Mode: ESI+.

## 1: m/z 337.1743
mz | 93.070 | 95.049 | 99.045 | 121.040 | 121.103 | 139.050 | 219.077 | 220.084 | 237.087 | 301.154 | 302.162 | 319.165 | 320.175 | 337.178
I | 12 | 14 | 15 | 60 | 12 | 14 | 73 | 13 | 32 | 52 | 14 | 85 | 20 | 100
Formula candidates: C17H25N2O5+ 0.66. The first would be C17H24N2O5 as [M+H]+. Assuming C17H25N2O5+: peaks explained: 319.165 C17H23N2O4+, 301.154 C17H21N2O3+, 237.087 C11H13N2O4+, 219.077 C11H11N2O3+, 139.050 C6H7N2O2+, 121.040 C6H5N2O+, 99.045 C5H7O2+, 95.049 C6H7O+, 93.070 C7H9+. Mass differences fit H2O to 319.165, 2 H2O to 301.154. RT = 124 s

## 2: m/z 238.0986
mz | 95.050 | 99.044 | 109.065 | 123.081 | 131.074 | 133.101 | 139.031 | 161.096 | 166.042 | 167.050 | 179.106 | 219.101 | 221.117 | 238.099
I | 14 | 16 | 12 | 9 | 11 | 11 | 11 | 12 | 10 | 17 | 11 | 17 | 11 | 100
ann | C6H7O+ (loss of C7H10ClN) | - | C7H9O+ (loss of C6H8ClN) | C8H11O+ (loss of C5H6ClN) | - | C10H13+ (loss of C3H4ClNO) | C8H8Cl+ (loss of C5H9NO) | C11H13O+ (loss of C2H4ClN) | C9H9ClN+ (loss of C4H8O) | C9H10ClN+• | - | - | - | precursor
Ion formula probably C13H17ClNO+. This ion alone may not settle the call. Estimated probability 0.84. RT = 143 s

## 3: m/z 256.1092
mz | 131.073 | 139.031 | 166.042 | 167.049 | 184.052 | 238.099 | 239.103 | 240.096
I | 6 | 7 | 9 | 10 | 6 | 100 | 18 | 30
ann | - | C8H8Cl+ (loss of C5H11NO2) | C9H9ClN+ (loss of C4H10O2) | - | C9H11ClNO+ (loss of C4H8O) | C13H17ClNO+ (loss of H2O) | - | -
Likely Radafaxine, CC1NC(C)(C)COC1(O)c1cccc(Cl)c1 (C13H18ClNO2, [M+H]+). Class: Organooxygen compounds. Estimated probability 0.81. RT = 143 s.
Possible structures for C13H18ClNO2 [M+H]+ (probability): Radafaxine, CC1NC(C)(C)COC1(O)c1cccc(Cl)c1 81% | hydroxybupropion, CC(NC(C)(C)CO)C(=O)c1cccc(Cl)c1 12% | something else 7%

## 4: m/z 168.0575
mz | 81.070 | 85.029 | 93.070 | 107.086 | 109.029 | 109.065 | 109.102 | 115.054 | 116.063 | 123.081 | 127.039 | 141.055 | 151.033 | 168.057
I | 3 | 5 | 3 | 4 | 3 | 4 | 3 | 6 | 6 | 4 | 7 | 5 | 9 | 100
The ion is C9H11ClN+. May be an in-source fragment. RT = 170 s

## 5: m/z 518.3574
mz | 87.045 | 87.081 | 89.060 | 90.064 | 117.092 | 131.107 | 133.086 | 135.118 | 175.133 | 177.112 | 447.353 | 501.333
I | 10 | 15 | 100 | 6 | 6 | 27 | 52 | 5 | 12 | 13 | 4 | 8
Fragments with one fitting formula: 89.060 C4H9O2+, 87.081 C5H11O+, 87.045 C4H7O2+. Often a marker: 89.060 (polyethylene glycol unit); isomers are possible. RT = 184 s

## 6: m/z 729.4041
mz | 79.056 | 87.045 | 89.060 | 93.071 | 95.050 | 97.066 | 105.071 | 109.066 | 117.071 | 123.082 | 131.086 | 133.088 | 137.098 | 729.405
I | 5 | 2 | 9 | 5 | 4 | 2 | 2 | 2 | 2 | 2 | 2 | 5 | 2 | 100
Fragments with one fitting formula: 131.086 C10H11+, 117.071 C9H9+, 97.066 C6H9O+, 89.060 C4H9O2+. Often a marker: 89.060 (polyethylene glycol unit); isomers are possible. RT = 203 s

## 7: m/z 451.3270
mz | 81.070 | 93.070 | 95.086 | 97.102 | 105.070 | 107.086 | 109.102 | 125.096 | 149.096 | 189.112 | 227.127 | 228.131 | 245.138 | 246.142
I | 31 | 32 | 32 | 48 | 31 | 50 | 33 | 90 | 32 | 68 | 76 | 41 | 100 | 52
Formula candidates: C23H47O8+ 0.71. The first would be C23H46O8 as [M+H]+. Assuming C23H47O8+: assigned ions: 245.138 C12H21O5+, 227.127 C12H19O4+, 189.112 C9H17O4+, 149.096 C10H13O+, 125.096 C8H13O+, 109.102 C8H13+, 107.086 C8H11+, 105.070 C8H9+, 97.102 C7H13+, 95.086 C7H11+, 93.070 C7H9+, 81.070 C6H9+. RT = 237 s

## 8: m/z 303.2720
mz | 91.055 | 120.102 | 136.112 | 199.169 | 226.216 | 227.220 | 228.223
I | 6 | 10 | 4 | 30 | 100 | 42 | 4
Fragments with one fitting formula: 91.055 C7H7+. RT = 306 s

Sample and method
Listed for the study as a whole: Homo sapiens, environmental samples
MS platform: Orbitrap (Q-Exactive)
Preparation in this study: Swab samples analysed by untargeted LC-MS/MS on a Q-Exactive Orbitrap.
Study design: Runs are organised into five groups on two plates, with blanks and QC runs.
Material: swab
Repository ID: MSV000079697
